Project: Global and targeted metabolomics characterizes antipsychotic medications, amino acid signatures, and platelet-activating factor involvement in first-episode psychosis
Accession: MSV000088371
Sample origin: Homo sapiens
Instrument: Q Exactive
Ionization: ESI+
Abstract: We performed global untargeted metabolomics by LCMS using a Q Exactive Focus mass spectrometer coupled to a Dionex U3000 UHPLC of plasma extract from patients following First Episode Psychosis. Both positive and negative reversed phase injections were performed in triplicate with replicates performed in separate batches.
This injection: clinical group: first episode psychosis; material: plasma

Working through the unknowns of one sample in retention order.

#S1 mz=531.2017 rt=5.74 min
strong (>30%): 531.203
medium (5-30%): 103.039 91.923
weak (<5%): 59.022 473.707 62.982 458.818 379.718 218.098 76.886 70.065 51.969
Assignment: By mass alone: 103.039 C4H7O3+, 70.065 C4H8N+. No confident formula. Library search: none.

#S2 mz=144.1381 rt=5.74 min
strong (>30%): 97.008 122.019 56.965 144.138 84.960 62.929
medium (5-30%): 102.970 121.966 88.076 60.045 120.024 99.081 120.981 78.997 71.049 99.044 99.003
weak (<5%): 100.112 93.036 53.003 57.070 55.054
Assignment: The ion is C8H18NO+. This scan alone may not settle the call. Much of the strong signal is not assigned to this ion.

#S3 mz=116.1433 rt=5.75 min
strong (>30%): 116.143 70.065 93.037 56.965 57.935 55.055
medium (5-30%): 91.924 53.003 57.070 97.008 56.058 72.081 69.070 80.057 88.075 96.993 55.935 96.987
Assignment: Precursor loses C3H9N to 57.070. By mass alone: 72.081 C4H10N+, 57.070 C4H9+. No confident formula. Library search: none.

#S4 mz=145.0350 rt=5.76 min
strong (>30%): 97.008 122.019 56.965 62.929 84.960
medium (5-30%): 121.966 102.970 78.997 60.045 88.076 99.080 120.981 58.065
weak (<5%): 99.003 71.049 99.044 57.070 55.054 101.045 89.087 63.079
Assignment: No confident formula. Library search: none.

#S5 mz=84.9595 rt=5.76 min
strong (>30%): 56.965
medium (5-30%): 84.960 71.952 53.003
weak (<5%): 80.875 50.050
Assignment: Likely inorganic or metal-containing ion.

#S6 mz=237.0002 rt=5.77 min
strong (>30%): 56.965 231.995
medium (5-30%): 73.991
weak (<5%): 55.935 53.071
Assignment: Probably not a sample metabolite as such: calcium adduct ion, CaC8H9N2O2S+.

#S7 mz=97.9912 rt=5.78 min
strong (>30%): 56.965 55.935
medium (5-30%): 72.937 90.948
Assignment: Likely inorganic or metal-containing ion.

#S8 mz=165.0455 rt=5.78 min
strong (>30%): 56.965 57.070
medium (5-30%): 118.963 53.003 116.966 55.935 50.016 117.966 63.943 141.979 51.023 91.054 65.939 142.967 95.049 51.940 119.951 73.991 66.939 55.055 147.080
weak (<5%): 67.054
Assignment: By mass alone: 91.054 C7H7+, 51.023 C4H3+. No confident formula. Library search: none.
